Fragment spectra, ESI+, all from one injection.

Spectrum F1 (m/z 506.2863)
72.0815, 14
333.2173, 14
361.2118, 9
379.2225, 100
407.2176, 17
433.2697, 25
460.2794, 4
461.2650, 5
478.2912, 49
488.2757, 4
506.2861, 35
Ion formula probably C26H40N3O7+. Confidence 0.51. Retention 390 s.
Peaks: 506.2861 C26H40N3O7+ (precursor); 488.2757 C26H38N3O6+ (loss of H2O); 478.2912 C25H40N3O6+ (loss of CO); 461.2650 C25H37N2O6+ (loss of CH3NO); 460.2794 C25H38N3O5+ (loss of CH2O2); 433.2697 C24H37N2O5+ (loss of C2H3NO2); 407.2176 C21H31N2O6+ (loss of C5H9NO); 379.2225 C20H31N2O5+; 361.2118 C20H29N2O4+; 333.2173 C19H29N2O3+; 72.0815 C4H10N+

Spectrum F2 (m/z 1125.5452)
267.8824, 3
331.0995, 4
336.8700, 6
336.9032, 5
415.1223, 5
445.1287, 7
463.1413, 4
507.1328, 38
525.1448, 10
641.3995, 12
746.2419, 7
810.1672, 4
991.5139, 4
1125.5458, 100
Tentatively CC1OC(OC2C(OC3C(OC4CCC5(C)C(CCC6(C)C5CC=C5C7CC(C)(C)CCC7(C(=O)OC7OC(CO)C(O)C(O)C7O)CCC56C)C4(C)C)OC(C(=O)O)C(O)C3O)OC(CO)C(O)C2O)C(O)C(O)C1O or a related isomer (C54H86O23, [M+Na]+). Confidence 0.52. Retention 311 s.
Possible structures for C54H86O23 [M+Na]+ (probability): 10% CC1OC(OC2C(OC3C(OC4CCC5(C)C(CCC6(C)C5CC=C5C7CC(C)(C)CCC7(C(=O)OC7OC(CO)C(O)C(O)C7O)CCC56C)C4(C)C)OC(C(=O)O)C(O)C3O)OC(CO)C(O)C2O)C(O)C(O)C1O; 7% CC1OC(OC2C(OC3C(OC4CCC5(C)C(CCC6(C)C5CC=C5C7CC(C)(C)CC(OC8OC(C)C(O)C(O)C8O)C7(C)CC(=O)C56C)C4(C)CO)OC(C(=O)O)C(O)C3O)OC(CO)C(O)C2O)C(O)C(O)C1O; 83% something else
Peaks: 1125.5458 C54H86NaO23+ (precursor); 445.1287 C26H21O7+; 331.0995 C12H20NaO9+

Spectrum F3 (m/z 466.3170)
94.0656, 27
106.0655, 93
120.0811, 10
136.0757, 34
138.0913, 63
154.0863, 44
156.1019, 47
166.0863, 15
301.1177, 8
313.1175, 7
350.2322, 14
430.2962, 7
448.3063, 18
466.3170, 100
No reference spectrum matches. Tentative formulas, best first: C26H44NO6+, score 0.89. Assuming C26H44NO6+: fragments: 448.3063 C26H42NO5+, 430.2962 C26H40NO4+, 350.2322 C20H32NO4+, 166.0863 C9H12NO2+, 156.1019 C8H14NO2+, 154.0863 C8H12NO2+, 138.0913 C8H12NO+, 136.0757 C8H10NO+, 120.0811 C8H10N+, 106.0655 C7H8N+, 94.0656 C6H8N+. Losses from the precursor: H2O to 448.3063. Retention 313 s.

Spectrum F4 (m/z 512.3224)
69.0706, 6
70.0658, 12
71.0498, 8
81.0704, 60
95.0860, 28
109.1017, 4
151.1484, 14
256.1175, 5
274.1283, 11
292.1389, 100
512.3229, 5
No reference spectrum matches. Tentative formulas, best first: C27H46NO8+, score 0.70. Assuming C27H46NO8+: fragment formulas: 292.1389 C12H22NO7+, 274.1283 C12H20NO6+, 256.1175 C12H18NO5+, 151.1484 C11H19+, 109.1017 C8H13+, 95.0860 C7H11+, 81.0704 C6H9+, 71.0498 C4H7O+, 70.0658 C4H8N+, 69.0706 C5H9+. Retention 342 s.

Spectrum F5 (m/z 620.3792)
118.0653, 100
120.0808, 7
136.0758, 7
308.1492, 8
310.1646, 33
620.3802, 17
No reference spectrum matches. Tentative formulas, best first: C34H54NO9+, score 0.76. Top candidate: [M+NH4]+ of C34H50O9. Assuming C34H54NO9+: fragments: 310.1646 C16H24NO5+, 308.1492 C16H22NO5+. Retention 360 s.

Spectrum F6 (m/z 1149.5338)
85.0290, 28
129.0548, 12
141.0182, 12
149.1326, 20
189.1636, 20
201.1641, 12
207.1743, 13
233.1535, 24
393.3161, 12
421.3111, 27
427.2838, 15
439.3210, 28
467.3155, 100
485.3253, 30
Ion formula probably C54H85O26+. Confidence 0.59. Retention 289 s.
Peaks: 485.3253 C30H45O5+; 467.3155 C30H43O4+; 439.3210 C29H43O3+; 427.2838 C27H39O4+; 421.3111 C29H41O2+; 393.3161 C28H41O+; 233.1535 C15H21O2+; 207.1743 C14H23O+; 201.1641 C15H21+; 189.1636 C14H21+; 141.0182 C6H5O4+; 129.0548 C6H9O3+; 85.0290 C4H5O2+

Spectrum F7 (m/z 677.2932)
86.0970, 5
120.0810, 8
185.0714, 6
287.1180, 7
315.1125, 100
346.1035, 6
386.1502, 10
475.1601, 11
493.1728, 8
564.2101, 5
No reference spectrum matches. No confident formula. Small ions: 120.0810 C8H10N+, 86.0970 C5H12N+. Retention 380 s.

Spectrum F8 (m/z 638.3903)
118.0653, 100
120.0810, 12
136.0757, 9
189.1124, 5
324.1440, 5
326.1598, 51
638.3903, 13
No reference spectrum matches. Tentative formulas, best first: C34H56NO10+, score 0.70. Top candidate: [M+NH4]+ of C34H52O10. Assuming C34H56NO10+: assigned ions: 326.1598 C16H24NO6+, 324.1440 C16H22NO6+, 189.1124 C9H17O4+. Retention 345 s.

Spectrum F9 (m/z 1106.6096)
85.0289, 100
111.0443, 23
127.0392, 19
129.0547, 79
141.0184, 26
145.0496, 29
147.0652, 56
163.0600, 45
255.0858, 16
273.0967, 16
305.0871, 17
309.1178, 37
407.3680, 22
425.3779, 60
Tentatively CC1OC(OC2C(OC3C(OC4CCC5(C)C(CCC6(C)C5CC=C5C7CC(C)(C)CC(O)C7(C)CCC56C)C4(C)C)OC(C(=O)O)C(O)C3O)OC(CO)C(O)C2OC2OC(CO)C(O)C(O)C2O)C(O)C(O)C1O or a related isomer (C54H88O22, [M+NH4]+). Likely class: Prenol lipids. Confidence 0.52. Retention 383 s.
Peaks: 425.3779 C30H49O+; 407.3680 C30H47+; 309.1178 C12H21O9+; 305.0871 C12H17O9+; 273.0967 C12H17O7+; 255.0858 C12H15O6+; 163.0600 C6H11O5+; 147.0652 C6H11O4+; 145.0496 C6H9O4+; 141.0184 C6H5O4+; 129.0547 C6H9O3+; 127.0392 C6H7O3+; 111.0443 C6H7O2+; 85.0289 C4H5O2+

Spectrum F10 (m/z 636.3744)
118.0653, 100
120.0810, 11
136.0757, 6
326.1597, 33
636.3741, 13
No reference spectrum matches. Tentative formulas, best first: C34H54NO10+, score 0.75. Top candidate: [M+NH4]+ of C34H50O10. Small ions: 136.0757 C8H10NO+, 120.0810 C8H10N+, 118.0653 C8H8N+. Retention 342 s.

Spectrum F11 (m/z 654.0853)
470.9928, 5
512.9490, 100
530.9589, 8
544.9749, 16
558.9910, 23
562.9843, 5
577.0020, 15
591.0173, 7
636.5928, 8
Likely inorganic or metal-containing ion. Confidence 0.80. Retention 477 s.

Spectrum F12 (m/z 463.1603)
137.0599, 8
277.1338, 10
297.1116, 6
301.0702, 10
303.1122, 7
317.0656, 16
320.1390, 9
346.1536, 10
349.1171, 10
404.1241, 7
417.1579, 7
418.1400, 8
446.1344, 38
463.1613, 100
C24H23N4O6+; most likely C24H22N4O6 as [M+H]+. No structure assigned. Confidence 0.82. Retention 254 s.
Peaks: 463.1613 C24H23N4O6+ (precursor); 446.1344 C24H20N3O6+ (loss of NH3); 418.1400 C23H20N3O5+ (loss of CH3NO); 417.1579 C23H21N4O4+ (loss of CH2O2); 404.1241 C22H18N3O5+ (loss of C2H5NO); 349.1171 C20H17N2O4+; 346.1536 C21H20N3O2+; 320.1390 C19H18N3O2+; 317.0656 C17H9N4O3+; 303.1122 C19H15N2O2+; 301.0702 C16H13O6+; 297.1116 C18H17O4+; 277.1338 C18H17N2O+; 137.0599 C8H9O2+

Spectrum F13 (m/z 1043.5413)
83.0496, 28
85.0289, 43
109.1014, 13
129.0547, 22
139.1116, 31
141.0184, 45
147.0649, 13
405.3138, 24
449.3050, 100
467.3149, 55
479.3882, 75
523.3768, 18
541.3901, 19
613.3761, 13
Tentatively CC(=O)OC1CC(C)(C)CC2C3=CCC4C5(C)CCC(OC6OC(C(=O)O)C(O)C(OC7OC(C)C(O)C(O)C7O)C6OC6OC(CO)C(O)C(O)C6O)C(C)(C)C5CCC4(C)C3(C)CC(OC(C)=O)C12CO or a related isomer (C52H82O21, [M+H]+). Confidence 0.50. Retention 396 s.
Peaks: 613.3761 C36H53O8+; 479.3882 C33H51O2+; 467.3149 C30H43O4+; 449.3050 C30H41O3+; 405.3138 C29H41O+; 147.0649 C6H11O4+; 141.0184 C6H5O4+; 139.1116 C9H15O+; 129.0547 C6H9O3+; 109.1014 C8H13+; 85.0289 C4H5O2+; 83.0496 C5H7O+

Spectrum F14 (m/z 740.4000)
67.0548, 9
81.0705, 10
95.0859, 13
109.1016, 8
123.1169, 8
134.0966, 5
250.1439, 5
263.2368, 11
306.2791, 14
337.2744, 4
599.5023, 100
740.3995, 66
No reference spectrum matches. No confident formula. Small ions: 123.1169 C9H15+, 109.1016 C8H13+, 95.0859 C7H11+, 81.0705 C6H9+, 67.0548 C5H7+. Retention 418 s.

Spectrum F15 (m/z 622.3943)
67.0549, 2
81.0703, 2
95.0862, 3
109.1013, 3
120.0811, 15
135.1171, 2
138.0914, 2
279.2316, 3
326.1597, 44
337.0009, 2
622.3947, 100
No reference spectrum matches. Tentative formulas, best first: C34H56NO9+, score 0.68. Assuming C34H56NO9+: fragment formulas: 326.1597 C16H24NO6+, 279.2316 C18H31O2+, 135.1171 C10H15+, 109.1013 C8H13+, 95.0862 C7H11+, 81.0703 C6H9+, 67.0549 C5H7+. Retention 399 s.

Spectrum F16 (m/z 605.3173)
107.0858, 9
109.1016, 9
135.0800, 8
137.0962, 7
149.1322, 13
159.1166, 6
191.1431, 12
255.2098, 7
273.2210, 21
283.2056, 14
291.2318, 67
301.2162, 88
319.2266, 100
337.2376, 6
C29H49O13+; most likely C29H48O13 as [M+H]+. No structure assigned. Likely class: Fatty Acyls. Confidence 0.70. Retention 314 s.
Peaks: 337.2376 C20H33O4+; 319.2266 C20H31O3+; 301.2162 C20H29O2+; 291.2318 C19H31O2+; 283.2056 C20H27O+; 273.2210 C19H29O+; 255.2098 C19H27+; 191.1431 C13H19O+; 159.1166 C12H15+; 137.0962 C9H13O+; 135.0800 C9H11O+; 109.1016 C8H13+; 107.0858 C8H11+

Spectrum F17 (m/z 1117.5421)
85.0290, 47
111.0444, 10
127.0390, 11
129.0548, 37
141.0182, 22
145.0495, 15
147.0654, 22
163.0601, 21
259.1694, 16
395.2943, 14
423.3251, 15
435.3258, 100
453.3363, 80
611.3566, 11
Tentatively CC1OC(OC2C(OC3C(OC4CCC5(C)C(CCC6(C)C5CC=C5C7CC8(C)CC(OC8=O)C7(C)CCC56C)C4(C)CO)OC(C(=O)O)C(O)C3O)OC(CO)C(O)C2OC2OC(CO)C(O)C(O)C2O)C(O)C(O)C1O or a related isomer (C54H84O24, [M+H]+). Confidence 0.51. Retention 363 s.
Peaks: 453.3363 C30H45O3+; 435.3258 C30H43O2+; 423.3251 C29H43O2+; 395.2943 C27H39O2+; 259.1694 C17H23O2+; 163.0601 C6H11O5+; 147.0654 C6H11O4+; 145.0495 C6H9O4+; 141.0182 C6H5O4+; 129.0548 C6H9O3+; 127.0390 C6H7O3+; 111.0444 C6H7O2+; 85.0290 C4H5O2+

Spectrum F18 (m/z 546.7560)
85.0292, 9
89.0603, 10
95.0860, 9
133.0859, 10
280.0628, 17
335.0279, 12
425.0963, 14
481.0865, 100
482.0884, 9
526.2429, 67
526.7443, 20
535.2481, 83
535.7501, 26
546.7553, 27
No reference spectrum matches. No confident formula. Small ions: 95.0860 C7H11+, 89.0603 C4H9O2+, 85.0292 C4H5O2+. Retention 407 s.

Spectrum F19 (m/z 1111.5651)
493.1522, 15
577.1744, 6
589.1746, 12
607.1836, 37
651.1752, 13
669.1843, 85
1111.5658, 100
C54H88NaO22+; most likely C54H88O22 as [M+Na]+. No structure assigned. Confidence 0.99. Retention 382 s.
Possible structures for C54H88O22 [M+Na]+ (probability): 7% CC1OC(OC2C(OC3C(OC4CCC5(C)C(CCC6(C)C5CC=C5C7CC(C)(C)CC(O)C7(C)CCC56C)C4(C)C)OC(C(=O)O)C(O)C3O)OC(CO)C(O)C2OC2OC(CO)C(O)C(O)C2O)C(O)C(O)C1O; 3% CC1OC(OC2C(OC3C(OC4C(OC5CCC6(C)C(CCC7(C)C6CC=C6C8CC(C)(C)CC(O)C8(C)CCC67C)C5(C)C)OC(C(=O)O)C(O)C4O)OC(CO)C(O)C3O)OC(CO)C(O)C2O)C(O)C(O)C1O (in silico); 90% something else

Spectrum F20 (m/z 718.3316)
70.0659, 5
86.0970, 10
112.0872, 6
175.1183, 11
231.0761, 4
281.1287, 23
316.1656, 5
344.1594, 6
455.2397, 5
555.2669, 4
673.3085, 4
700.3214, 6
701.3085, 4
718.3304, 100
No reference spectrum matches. No confident formula. Losses from the precursor: NH3 to 701.3085, H2O to 700.3214, CH3NO to 673.3085. Small ions: 86.0970 C5H12N+, 70.0659 C4H8N+. Commonly read as 86.0970 (leucine or isoleucine immonium), 70.0659 (proline immonium), though other structures fit. Retention 316 s.

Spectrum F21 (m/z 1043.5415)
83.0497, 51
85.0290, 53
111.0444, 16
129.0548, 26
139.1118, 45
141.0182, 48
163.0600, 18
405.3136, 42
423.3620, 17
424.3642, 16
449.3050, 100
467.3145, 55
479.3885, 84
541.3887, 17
Tentatively CC(=O)OC1CC(C)(C)CC2C3=CCC4C5(C)CCC(OC6OC(C(=O)O)C(O)C(OC7OC(C)C(O)C(O)C7O)C6OC6OC(CO)C(O)C(O)C6O)C(C)(C)C5CCC4(C)C3(C)CC(OC(C)=O)C12CO or a related isomer (C52H82O21, [M+H]+). Confidence 0.50. Retention 418 s.
Peaks: 479.3885 C33H51O2+; 467.3145 C30H43O4+; 449.3050 C30H41O3+; 423.3620 C30H47O+; 405.3136 C29H41O+; 163.0600 C6H11O5+; 141.0182 C6H5O4+; 139.1118 C9H15O+; 129.0548 C6H9O3+; 111.0444 C6H7O2+; 85.0290 C4H5O2+; 83.0497 C5H7O+

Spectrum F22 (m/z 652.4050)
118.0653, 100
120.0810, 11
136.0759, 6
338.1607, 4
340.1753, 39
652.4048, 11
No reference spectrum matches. Tentative formulas, best first: C35H58NO10+, score 0.77. Top candidate: [M+NH4]+ of C35H54O10. Assuming C35H58NO10+: main product ions: 340.1753 C17H26NO6+, 338.1607 C17H24NO6+. Retention 357 s.

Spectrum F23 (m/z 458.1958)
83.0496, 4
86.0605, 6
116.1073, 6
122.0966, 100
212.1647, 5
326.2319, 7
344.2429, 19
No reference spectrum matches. No confident formula. Small ions: 122.0966 C8H12N+, 116.1073 C6H14NO+, 86.0605 C4H8NO+. Retention 320 s.

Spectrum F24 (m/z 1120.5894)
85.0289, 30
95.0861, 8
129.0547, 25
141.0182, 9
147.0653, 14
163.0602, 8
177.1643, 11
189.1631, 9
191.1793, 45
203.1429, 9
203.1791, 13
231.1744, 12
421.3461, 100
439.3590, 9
Tentatively CC1OC(OC2C(CO)OC(OC(=O)C34CCC(C)(C)CC3C3=CCC5C6(C)CCC(OC7OC(C(=O)O)C(O)C(O)C7OC7OC(CO)C(O)C(O)C7O)C(C)(C)C6CCC5(C)C3(C)CC4)C(O)C2O)C(O)C(O)C1O or a related isomer (C54H86O23, [M+NH4]+). Confidence 0.52. Retention 310 s.
Peaks: 439.3590 C30H47O2+; 421.3461 C30H45O+; 231.1744 C16H23O+; 203.1791 C15H23+; 203.1429 C14H19O+; 191.1793 C14H23+; 189.1631 C14H21+; 177.1643 C13H21+; 163.0602 C6H11O5+; 147.0653 C6H11O4+; 141.0182 C6H5O4+; 129.0547 C6H9O3+; 95.0861 C7H11+; 85.0289 C4H5O2+

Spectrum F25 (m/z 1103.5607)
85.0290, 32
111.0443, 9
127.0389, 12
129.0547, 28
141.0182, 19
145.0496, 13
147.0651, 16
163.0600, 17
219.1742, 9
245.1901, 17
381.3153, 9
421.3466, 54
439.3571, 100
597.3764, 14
C54H87O23+; most likely C54H86O23 as [M+H]+. No structure assigned. Confidence 0.89. Retention 387 s.
Peaks: 439.3571 C30H47O2+; 421.3466 C30H45O+; 381.3153 C27H41O+; 245.1901 C17H25O+; 219.1742 C15H23O+; 163.0600 C6H11O5+; 147.0651 C6H11O4+; 145.0496 C6H9O4+; 141.0182 C6H5O4+; 129.0547 C6H9O3+; 127.0389 C6H7O3+; 111.0443 C6H7O2+; 85.0290 C4H5O2+

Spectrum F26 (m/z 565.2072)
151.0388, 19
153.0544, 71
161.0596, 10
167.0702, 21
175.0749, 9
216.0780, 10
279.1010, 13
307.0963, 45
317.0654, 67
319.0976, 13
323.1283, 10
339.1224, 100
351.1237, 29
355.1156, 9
Ion formula probably C31H33O10+. Confidence 0.82. Retention 306 s.
Peaks: 351.1237 C21H19O5+; 339.1224 C20H19O5+; 323.1283 C20H19O4+; 319.0976 C20H15O4+; 317.0654 C16H13O7+; 307.0963 C19H15O4+; 279.1010 C18H15O3+; 175.0749 C11H11O2+; 167.0702 C9H11O3+; 161.0596 C10H9O2+; 153.0544 C8H9O3+; 151.0388 C8H7O3+

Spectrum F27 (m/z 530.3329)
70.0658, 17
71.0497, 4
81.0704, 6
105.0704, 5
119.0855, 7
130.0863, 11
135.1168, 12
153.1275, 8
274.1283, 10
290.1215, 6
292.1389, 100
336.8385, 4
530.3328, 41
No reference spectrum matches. No confident formula. Small ions: 153.1275 C10H17O+, 135.1168 C10H15+, 130.0863 C6H12NO2+, 119.0855 C9H11+, 105.0704 C8H9+, 81.0704 C6H9+, 70.0658 C4H8N+. Commonly read as 70.0658 (proline immonium), though other structures fit. Retention 275 s.

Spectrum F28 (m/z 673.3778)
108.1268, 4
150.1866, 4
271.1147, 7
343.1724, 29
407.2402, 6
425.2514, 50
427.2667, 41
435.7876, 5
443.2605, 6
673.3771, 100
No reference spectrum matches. Tentative formulas, best first: C32H58NaO13+, score 0.27. Retention 308 s.

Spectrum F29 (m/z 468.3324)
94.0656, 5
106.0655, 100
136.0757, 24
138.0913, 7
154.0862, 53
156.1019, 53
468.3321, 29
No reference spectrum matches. Tentative formulas, best first: C26H46NO6+, score 0.89. Top candidate: [M+H]+ of C26H45NO6. Assuming C26H46NO6+: assigned ions: 156.1019 C8H14NO2+, 154.0862 C8H12NO2+, 138.0913 C8H12NO+, 136.0757 C8H10NO+, 106.0655 C7H8N+, 94.0656 C6H8N+. Retention 321 s.

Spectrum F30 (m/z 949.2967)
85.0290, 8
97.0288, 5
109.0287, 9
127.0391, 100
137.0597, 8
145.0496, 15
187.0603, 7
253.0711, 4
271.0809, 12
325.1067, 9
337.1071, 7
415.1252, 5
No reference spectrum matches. No confident formula. Small ions: 127.0391 C6H7O3+, 109.0287 C6H5O2+, 85.0290 C4H5O2+. Retention 289 s.

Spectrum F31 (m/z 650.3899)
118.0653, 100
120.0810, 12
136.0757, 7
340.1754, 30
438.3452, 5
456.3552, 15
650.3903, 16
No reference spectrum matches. No confident formula. Small ions: 120.0810 C8H10N+, 118.0653 C8H8N+. Retention 353 s.

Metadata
Sample origin: Crotalaria sagittalis
Acquired on: Orbitrap Fusion
Setting: botanical garden, adult live plants
Study: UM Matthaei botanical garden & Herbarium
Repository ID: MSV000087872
